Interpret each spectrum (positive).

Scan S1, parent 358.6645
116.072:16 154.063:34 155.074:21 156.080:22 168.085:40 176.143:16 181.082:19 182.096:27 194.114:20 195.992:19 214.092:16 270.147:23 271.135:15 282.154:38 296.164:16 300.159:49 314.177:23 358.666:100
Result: Low-mass fragments fit 156.080 C11H10N+, 116.072 C5H10NO2+. RT = 3.2 min

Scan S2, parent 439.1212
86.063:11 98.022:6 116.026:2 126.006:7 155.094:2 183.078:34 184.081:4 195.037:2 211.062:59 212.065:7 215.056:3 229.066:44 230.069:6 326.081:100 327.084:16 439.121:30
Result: No confident match or formula. RT = 2.6 min

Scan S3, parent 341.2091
85.063:5 86.095:16 107.060:4 108.986:5 111.045:5 116.071:100[C5H10NO2+] 119.068:6 149.996:4 186.091:6[C12H12NO+ (loss of C5H17NO4)] 198.148:23[C11H20NO2+ (loss of C6H9NO3)] 214.060:5 217.052:4 220.084:5 301.193:4 306.165:5 311.108:6 339.300:4 341.210:5[C17H29N2O5+ precursor]
Result: Ion C17H29N2O5+, likely [M+H]+ of C17H28N2O5; structure open. A better scan would help confirm this. RT = 3.4 min

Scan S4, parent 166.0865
93.069:2 103.056:5 120.080:100[C8H10N+ phenylalanine immonium] 121.084:10 131.052:4 139.122:4 149.054:4 166.087:29[C9H12NO2+ precursor]
Result: [M+H]+ of C9H11NO2, probably Phenylalanine, NC(Cc1ccccc1)C(=O)O. Likely class: Carboxylic acids and derivatives. A better scan would help confirm this. RT = 2.9 min.
Chance of each structure for C9H11NO2 [M+H]+: 0.85 Phenylalanine, NC(Cc1ccccc1)C(=O)O; 0.15 none of these

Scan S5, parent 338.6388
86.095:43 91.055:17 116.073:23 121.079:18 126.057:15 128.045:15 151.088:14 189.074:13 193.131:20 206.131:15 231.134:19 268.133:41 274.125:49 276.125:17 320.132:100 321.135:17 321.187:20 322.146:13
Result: No confident match or formula. RT = 3.1 min

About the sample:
Study organism: Homo sapiens
Acquired on: maXis
Material: culture supernatant
Medium: tryptic soy broth
Setting: anaerobic
Method: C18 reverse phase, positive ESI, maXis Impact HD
Strain: Bacteroides stercoris CC31F
Extract: SPE, 100% methanol elution
Dataset: HMP cultures full set
